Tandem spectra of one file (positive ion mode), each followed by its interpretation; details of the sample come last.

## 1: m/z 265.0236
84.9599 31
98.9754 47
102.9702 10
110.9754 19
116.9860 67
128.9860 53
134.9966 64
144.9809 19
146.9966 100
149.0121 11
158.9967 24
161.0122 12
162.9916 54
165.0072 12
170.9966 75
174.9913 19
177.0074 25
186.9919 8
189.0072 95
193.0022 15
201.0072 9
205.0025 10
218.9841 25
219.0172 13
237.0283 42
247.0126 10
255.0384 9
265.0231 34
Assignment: Reads as calcium adduct ion (CaC7H13O8+). (p = 0.97). Observed at 61 s.

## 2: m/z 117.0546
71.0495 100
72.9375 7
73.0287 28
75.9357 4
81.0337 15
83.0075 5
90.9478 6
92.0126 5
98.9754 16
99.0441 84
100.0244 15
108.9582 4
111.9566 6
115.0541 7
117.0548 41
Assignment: C5H9O3+; most likely C5H8O3 as [M+H]+. No structure assigned. (p = 0.83). Observed at 62 s.
Assigned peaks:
  71.0495 C4H7O+
  73.0287 C3H5O2+
  81.0337 C5H5O+
  99.0441 C5H7O2+
  117.0548 precursor

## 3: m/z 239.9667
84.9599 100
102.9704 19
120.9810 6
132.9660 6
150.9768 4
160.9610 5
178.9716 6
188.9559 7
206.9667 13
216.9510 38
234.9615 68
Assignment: Reads as inorganic or metal-containing ion. (p = 0.80). Observed at 58 s.

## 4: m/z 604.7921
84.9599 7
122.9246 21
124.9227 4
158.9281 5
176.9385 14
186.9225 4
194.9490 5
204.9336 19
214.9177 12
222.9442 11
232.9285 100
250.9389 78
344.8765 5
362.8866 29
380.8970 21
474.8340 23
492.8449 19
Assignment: Reads as inorganic or metal-containing ion. (p = 0.80). Observed at 55 s.

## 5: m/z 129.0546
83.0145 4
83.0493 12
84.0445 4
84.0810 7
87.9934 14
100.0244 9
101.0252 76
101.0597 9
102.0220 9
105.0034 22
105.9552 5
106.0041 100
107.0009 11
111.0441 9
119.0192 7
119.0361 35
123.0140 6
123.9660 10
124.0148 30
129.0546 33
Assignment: Ion formula C6H9O3+; adduct and structure open. This scan alone may not settle the call. Much of the strong signal is not assigned to this ion. Observed at 62 s.

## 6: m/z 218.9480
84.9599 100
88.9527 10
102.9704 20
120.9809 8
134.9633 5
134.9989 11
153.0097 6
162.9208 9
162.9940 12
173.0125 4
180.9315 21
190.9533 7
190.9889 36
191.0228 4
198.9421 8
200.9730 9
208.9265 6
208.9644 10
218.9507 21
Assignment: Reads as inorganic or metal-containing ion. (p = 0.80). Observed at 59 s.

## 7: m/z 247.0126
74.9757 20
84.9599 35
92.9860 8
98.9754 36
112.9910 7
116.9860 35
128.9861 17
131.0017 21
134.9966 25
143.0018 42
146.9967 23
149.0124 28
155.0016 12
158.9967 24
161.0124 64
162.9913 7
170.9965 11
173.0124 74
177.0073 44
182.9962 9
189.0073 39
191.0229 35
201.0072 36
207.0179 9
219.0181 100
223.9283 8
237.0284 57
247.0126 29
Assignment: Reads as metal adduct ion. (p = 0.93). Observed at 59 s.

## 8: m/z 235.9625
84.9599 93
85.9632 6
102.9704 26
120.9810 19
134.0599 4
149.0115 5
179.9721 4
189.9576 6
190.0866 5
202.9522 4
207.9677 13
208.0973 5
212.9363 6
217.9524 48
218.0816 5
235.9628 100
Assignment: Reads as inorganic or metal-containing ion. (p = 0.80). Observed at 60 s.

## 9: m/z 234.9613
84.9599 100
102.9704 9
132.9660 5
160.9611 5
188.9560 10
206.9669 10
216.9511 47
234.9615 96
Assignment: Reads as inorganic or metal-containing ion. (p = 0.80). Observed at 57 s.

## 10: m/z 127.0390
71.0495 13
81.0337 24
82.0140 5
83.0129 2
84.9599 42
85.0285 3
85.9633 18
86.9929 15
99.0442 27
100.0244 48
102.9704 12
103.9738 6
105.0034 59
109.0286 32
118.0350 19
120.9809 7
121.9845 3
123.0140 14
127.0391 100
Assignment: Tentative composition C6H7O3+. Much of the strong signal is not assigned to this ion. Observed at 59 s.

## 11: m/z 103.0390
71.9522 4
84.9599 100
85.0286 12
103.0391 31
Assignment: C4H7O3+; most likely C4H6O3 as [M+H]+. No structure assigned. Much of the strong signal is not assigned to this ion. Observed at 61 s.

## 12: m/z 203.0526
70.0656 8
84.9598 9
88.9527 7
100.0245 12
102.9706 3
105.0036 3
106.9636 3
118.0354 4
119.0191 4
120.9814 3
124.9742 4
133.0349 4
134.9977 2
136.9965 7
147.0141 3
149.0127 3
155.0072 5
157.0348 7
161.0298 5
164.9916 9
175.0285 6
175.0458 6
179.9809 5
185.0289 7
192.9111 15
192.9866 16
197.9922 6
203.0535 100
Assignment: No formula scored well. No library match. Observed at 62 s.

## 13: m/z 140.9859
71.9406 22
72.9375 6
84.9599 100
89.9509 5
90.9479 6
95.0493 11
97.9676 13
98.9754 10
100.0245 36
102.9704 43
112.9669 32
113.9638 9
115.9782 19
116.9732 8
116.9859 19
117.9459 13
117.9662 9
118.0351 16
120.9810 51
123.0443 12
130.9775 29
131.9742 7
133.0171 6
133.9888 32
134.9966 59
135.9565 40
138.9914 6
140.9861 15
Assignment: Reads as inorganic or metal-containing ion. (p = 0.80). Observed at 61 s.

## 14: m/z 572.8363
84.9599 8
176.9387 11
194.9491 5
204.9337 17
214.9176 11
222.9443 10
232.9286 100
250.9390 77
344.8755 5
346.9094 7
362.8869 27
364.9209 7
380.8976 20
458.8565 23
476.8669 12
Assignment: Reads as inorganic or metal-containing ion. (p = 0.80). Observed at 55 s.

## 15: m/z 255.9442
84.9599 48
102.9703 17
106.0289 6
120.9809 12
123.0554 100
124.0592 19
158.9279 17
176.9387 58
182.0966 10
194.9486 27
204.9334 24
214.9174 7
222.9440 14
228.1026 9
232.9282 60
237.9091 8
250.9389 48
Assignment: Reads as inorganic or metal-containing ion. (p = 0.80). Observed at 61 s.

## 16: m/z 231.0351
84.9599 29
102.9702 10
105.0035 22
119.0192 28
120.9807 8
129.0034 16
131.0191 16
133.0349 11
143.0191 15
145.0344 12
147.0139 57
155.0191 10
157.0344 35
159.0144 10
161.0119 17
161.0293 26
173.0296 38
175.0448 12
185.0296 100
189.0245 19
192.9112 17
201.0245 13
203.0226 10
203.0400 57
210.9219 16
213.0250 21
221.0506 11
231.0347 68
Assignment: Neutral losses: H2O to 213.0250, CO to 203.0400, CH2O2 to 185.0296, C2H2O3 to 157.0344. No formula scored well. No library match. Observed at 63 s.

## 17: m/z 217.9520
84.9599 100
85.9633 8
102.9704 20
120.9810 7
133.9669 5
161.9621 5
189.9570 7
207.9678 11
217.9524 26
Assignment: Reads as inorganic or metal-containing ion. (p = 0.80). Observed at 58 s.

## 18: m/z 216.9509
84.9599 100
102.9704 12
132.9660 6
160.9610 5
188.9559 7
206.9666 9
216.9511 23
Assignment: Reads as inorganic or metal-containing ion. (p = 0.80). Observed at 57 s.

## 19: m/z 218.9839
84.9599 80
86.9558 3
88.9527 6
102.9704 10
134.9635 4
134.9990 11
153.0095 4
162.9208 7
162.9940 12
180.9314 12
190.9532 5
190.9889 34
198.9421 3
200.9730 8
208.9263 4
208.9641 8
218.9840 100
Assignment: Reads as inorganic or metal-containing ion. (p = 0.80). Observed at 57 s.

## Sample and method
Organism or sample type: Solanum lycopersicum
Instrument: Q Exactive
Study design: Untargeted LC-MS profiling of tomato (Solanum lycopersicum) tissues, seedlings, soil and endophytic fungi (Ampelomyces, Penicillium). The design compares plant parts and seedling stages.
Extract: moist swab (50% ethanol)
Method: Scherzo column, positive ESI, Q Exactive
Material: Surface
Dataset: Tomato Endophyte Positive Mode
Tags: Tomato, Endophyte
